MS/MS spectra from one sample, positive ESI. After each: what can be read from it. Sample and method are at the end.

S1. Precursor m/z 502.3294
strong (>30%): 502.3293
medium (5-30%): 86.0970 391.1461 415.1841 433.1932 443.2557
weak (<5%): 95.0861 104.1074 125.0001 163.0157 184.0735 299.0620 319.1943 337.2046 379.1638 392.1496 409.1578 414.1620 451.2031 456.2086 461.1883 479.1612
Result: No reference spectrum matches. No formula scored well. Small ions: 104.1074 C5H14NO+, 86.0970 C5H12N+. tR 4105 s.

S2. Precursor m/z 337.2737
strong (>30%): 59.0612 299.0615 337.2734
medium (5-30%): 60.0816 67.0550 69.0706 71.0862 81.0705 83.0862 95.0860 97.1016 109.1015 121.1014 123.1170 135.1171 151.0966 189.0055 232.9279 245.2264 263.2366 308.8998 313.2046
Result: Tentative composition C21H37O3+. tR 4105 s.

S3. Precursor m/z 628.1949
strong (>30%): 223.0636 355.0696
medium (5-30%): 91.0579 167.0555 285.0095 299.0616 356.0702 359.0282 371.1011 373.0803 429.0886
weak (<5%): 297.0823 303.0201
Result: Likely siloxane background ion. Estimated probability 0.95. tR 4106 s.

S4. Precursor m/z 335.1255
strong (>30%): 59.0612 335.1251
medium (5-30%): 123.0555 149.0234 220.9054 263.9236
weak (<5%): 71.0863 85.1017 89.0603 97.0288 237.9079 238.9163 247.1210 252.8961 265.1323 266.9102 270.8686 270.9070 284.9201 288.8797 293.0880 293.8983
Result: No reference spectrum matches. No formula scored well. Small ions: 123.0555 C6H7N2O+, 97.0288 C5H5O2+, 89.0603 C4H9O2+, 85.1017 C6H13+, 71.0863 C5H11+. tR 4110 s.

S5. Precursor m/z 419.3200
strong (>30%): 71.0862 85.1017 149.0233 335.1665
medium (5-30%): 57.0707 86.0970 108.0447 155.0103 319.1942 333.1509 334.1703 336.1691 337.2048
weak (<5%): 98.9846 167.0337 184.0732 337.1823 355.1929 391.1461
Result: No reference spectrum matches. No formula scored well. Small ions: 108.0447 C6H6NO+, 86.0970 C5H12N+, 85.1017 C6H13+, 71.0862 C5H11+. tR 4113 s.

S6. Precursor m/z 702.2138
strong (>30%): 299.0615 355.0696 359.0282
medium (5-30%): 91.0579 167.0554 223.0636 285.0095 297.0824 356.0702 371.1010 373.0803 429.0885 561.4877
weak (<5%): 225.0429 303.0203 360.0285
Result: Likely siloxane background ion. Estimated probability 0.95. tR 4114 s.

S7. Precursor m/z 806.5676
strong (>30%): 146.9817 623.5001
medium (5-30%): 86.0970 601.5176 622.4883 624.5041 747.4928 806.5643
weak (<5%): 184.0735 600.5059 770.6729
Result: Tentative composition C44H82NNaO8P+. Class: Glycerophospholipids. Estimated probability 0.63. tR 4115 s.
Assigned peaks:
- 86.0970 = C5H12N+
- 146.9817 = C2H5NaO4P+
- 601.5176 = C37H70NaO4+
- 747.4928 = C41H73NaO8P+
- 806.5643 = precursor

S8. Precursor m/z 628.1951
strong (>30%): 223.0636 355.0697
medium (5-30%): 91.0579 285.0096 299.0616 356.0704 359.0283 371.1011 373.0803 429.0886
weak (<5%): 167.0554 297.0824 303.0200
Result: Likely siloxane background ion. Estimated probability 0.95. tR 4122 s.

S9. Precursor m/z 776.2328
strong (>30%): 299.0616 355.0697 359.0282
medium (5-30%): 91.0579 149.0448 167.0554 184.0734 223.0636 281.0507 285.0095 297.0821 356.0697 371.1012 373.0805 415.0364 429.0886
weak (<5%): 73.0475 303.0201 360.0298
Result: Likely siloxane background ion. Estimated probability 0.95. tR 4127 s.

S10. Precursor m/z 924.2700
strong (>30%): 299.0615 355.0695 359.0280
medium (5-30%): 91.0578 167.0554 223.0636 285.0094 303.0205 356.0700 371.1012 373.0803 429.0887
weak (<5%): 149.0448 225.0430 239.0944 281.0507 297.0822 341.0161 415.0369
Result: Likely siloxane background ion. Estimated probability 0.95. tR 4129 s.

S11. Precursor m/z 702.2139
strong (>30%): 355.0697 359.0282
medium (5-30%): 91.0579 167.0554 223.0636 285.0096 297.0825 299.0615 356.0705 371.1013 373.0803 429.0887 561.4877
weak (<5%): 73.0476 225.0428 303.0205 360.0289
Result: Likely siloxane background ion. Estimated probability 0.95. tR 4129 s.

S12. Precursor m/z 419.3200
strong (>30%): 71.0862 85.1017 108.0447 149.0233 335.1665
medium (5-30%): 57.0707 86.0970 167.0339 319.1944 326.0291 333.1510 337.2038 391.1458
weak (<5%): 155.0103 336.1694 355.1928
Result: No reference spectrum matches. No formula scored well. Small ions: 108.0447 C6H6NO+, 86.0970 C5H12N+, 85.1017 C6H13+, 71.0862 C5H11+. tR 4130 s.

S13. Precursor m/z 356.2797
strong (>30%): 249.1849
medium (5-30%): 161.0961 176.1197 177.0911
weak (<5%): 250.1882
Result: Tentative composition C20H38NO4+. Some main peaks are unassigned, so the spectrum may be mixed. tR 4136 s.

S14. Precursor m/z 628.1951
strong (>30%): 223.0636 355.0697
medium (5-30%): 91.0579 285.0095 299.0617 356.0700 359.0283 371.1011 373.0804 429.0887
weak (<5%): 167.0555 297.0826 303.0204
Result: Likely siloxane background ion. Estimated probability 0.95. tR 4138 s.

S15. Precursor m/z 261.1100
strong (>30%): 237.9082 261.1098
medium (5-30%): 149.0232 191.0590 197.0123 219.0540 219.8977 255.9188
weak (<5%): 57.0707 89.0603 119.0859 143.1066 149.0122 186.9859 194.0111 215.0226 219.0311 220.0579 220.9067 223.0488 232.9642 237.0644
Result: Composition C13H18NaO4+; not identified further. Another ion of the same compound would help confirm this. Some main peaks are unassigned, so the spectrum may be mixed. tR 4138 s.

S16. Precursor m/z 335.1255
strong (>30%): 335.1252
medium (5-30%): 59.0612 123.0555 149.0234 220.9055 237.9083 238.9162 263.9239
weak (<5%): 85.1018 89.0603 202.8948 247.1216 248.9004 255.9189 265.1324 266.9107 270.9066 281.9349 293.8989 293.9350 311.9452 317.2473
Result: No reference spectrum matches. No formula scored well. Small ions: 123.0555 C6H7N2O+, 89.0603 C4H9O2+, 85.1018 C6H13+. tR 4144 s.

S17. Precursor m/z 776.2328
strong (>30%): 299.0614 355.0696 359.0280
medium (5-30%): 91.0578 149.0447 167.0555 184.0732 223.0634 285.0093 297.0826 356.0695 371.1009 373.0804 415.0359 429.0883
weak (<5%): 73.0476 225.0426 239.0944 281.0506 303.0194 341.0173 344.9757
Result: Likely siloxane background ion. Estimated probability 0.95. tR 4144 s.

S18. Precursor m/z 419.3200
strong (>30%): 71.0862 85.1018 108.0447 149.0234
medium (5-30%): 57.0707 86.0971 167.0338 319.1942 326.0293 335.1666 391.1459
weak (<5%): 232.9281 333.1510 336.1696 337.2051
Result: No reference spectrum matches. No formula scored well. Small ions: 108.0447 C6H6NO+, 86.0971 C5H12N+, 85.1018 C6H13+, 71.0862 C5H11+. tR 4146 s.

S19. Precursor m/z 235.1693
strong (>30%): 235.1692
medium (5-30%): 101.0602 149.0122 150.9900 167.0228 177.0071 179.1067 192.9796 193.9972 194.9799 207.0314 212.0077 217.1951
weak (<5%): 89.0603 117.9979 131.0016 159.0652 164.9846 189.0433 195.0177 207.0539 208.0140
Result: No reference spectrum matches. No formula scored well. Mass differences fit C4H8 to 179.1067. Small ions: 101.0602 C5H9O2+, 89.0603 C4H9O2+. tR 4148 s.

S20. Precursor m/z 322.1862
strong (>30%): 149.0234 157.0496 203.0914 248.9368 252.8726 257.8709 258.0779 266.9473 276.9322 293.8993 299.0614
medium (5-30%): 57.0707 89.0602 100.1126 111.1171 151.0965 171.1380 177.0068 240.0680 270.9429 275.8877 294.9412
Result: Tentative composition C14H28NO7+. This scan alone may not settle the call. Some main peaks are unassigned, so the spectrum may be mixed. tR 4152 s.

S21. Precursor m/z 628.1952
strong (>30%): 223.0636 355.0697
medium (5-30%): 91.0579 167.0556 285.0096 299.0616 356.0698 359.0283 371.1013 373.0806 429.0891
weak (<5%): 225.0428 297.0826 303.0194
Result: Likely siloxane background ion. Estimated probability 0.95. tR 4153 s.

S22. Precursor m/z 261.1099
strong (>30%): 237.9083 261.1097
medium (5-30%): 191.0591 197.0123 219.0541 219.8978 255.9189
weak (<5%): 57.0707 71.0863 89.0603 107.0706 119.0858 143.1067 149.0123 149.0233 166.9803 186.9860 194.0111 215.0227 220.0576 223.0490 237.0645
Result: Composition C13H18NaO4+; not identified further. Another ion of the same compound would help confirm this. tR 4155 s.

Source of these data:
Sample origin: Aspergillus nidulans
Mass spectrometer: Q Exactive
Preparation in this study: Organic solvent extracts of fungal cultures analysed by LC-MS/MS on a Q Exactive.
Run details: genotype: wild type; extract: organic solvent extract; strain: FGSC A4
Title: Effect of HDAC inhibition on metabolome of Aspergillus nidulans and discovery of many aspercryptins
